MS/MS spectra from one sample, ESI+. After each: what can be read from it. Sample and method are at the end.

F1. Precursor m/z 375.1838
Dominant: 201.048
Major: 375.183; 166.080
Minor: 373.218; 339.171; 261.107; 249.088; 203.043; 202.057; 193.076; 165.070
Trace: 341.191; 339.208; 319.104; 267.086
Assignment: [M+H]+ of C21H27ClN2O2, probably Hydroxyzine, OCCOCCN1CCN(C(c2ccccc2)c2ccc(Cl)cc2)CC1. Likely class: Benzene and substituted derivatives. A better scan would help confirm this. Estimated probability 0.79. RT = 4.1 min.
Peak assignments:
- m/z 375.183 C21H28ClN2O2+ precursor
- m/z 201.048 C13H10Cl+ (piece *C(c1ccccc1)c1ccc(Cl)cc1)
- m/z 193.076 C13H9N2+
- m/z 165.070 C13H9+
Chance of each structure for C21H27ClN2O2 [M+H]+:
- Hydroxyzine, OCCOCCN1CCN(C(c2ccccc2)c2ccc(Cl)cc2)CC1, p=0.79
- none of these, p=0.21

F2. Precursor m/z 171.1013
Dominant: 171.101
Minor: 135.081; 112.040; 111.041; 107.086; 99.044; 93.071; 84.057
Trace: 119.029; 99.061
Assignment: Ion C9H15O3+, likely [M+H]+ of C9H14O3; structure open. Estimated probability 0.81. RT = 4.1 min.
Peak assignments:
- m/z 171.101 C9H15O3+ precursor
- m/z 135.081 C9H11O+
- m/z 107.086 C8H11+
- m/z 99.044 C5H7O2+
- m/z 93.071 C7H9+
Chance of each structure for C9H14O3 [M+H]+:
- 8a-hydroxy-4,4a,5,6,7,8-hexahydro-3H-chromen-2-one, O=C1CCC2CCCCC2(O)O1, p=0.20
- Myrotheciumone A, CC1C2CC(=O)OC2CC1(C)O, p=0.09
- isoboonein, CC1C(O)CC2CC(=O)OCC21, p=0.08
- none of these, p=0.63

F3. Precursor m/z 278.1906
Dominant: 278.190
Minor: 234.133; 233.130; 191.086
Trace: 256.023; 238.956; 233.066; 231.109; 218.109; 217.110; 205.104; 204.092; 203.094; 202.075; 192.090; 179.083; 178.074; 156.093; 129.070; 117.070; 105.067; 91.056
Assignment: The ion is C20H24N+. A better scan would help confirm this. RT = 4.2 min

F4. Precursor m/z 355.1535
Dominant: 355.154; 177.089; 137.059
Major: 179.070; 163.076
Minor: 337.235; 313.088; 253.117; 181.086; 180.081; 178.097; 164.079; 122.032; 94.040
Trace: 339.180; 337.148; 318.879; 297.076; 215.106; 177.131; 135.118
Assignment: The ion is C21H23O5+. Estimated probability 1.00. RT = 4.2 min.
Peak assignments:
- m/z 355.154 C21H23O5+ precursor
- m/z 297.076 C17H13O5+
- m/z 215.106 C14H15O2+
- m/z 181.086 C10H13O3+
- m/z 179.070 C10H11O3+
- m/z 178.097 C11H14O2+•
- m/z 163.076 C10H11O2+
- m/z 137.059 C8H9O2+

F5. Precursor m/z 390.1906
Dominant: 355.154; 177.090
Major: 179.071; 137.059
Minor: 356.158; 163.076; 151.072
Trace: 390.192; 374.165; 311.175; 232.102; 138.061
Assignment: Tentatively Tetrahydrocurcumin, COc1cc(CCC(=O)CC(=O)CCc2ccc(O)c(OC)c2)ccc1O (C21H24O6, [M+NH4]+). Likely class: Diarylheptanoids. Estimated probability 0.64. RT = 4.3 min.
Peak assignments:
- m/z 390.192 C21H28NO6+ precursor
- m/z 355.154 C21H23O5+
- m/z 179.071 C10H11O3+
- m/z 177.090 C11H13O2+
- m/z 163.076 C10H11O2+
- m/z 137.059 C8H9O2+
Chance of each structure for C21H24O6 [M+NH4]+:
- Tetrahydrocurcumin, COc1cc(CCC(=O)CC(=O)CCc2ccc(O)c(OC)c2)ccc1O, p=0.64
- COc1ccc(CCC(=O)CC(=O)CCc2ccc(O)c(OC)c2)cc1O, p=0.13
- 1,7-bis(3-hydroxy-4-methoxyphenyl)heptane-3,5-dione, COc1ccc(CCC(=O)CC(=O)CCc2ccc(OC)c(O)c2)cc1O, p=0.09
- COc1cc(CCC(=O)CC(=O)CCc2ccc(O)c(CO)c2)ccc1O, p=0.03
- none of these, p=0.11

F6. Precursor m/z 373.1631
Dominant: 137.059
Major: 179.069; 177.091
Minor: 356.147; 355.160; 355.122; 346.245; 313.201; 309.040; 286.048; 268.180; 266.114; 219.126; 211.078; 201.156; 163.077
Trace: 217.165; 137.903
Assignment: Tentatively Tetrahydrocurcumin, COc1cc(CCC(=O)CC(=O)CCc2ccc(O)c(OC)c2)ccc1O or a related isomer (C21H24O6, [M+H]+). Another ion of the same compound would help confirm this. Estimated probability 0.54. RT = 4.3 min.
Peak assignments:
- m/z 179.069 C10H11O3+
- m/z 177.091 C11H13O2+
- m/z 137.059 C8H9O2+

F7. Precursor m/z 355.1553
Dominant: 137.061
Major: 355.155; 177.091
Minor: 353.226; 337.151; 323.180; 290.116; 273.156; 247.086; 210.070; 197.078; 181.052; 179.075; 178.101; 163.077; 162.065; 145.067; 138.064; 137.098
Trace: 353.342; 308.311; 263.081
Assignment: The ion is C21H23O5+. A better scan would help confirm this. Much of the strong signal is not assigned to this ion. RT = 4.3 min

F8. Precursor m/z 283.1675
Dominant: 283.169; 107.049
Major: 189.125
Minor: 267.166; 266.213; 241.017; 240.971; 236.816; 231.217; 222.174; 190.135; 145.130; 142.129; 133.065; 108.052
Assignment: The ion is C19H23O2+. A better scan would help confirm this. RT = 4.5 min

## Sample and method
Sample origin: Homo sapiens
Instrument: maXis
Study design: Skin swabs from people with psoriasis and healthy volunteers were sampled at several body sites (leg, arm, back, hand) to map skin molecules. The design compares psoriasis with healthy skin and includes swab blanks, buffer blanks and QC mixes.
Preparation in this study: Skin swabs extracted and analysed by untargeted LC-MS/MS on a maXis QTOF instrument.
Clinical group: psoriasis
Material: skin swab
Study: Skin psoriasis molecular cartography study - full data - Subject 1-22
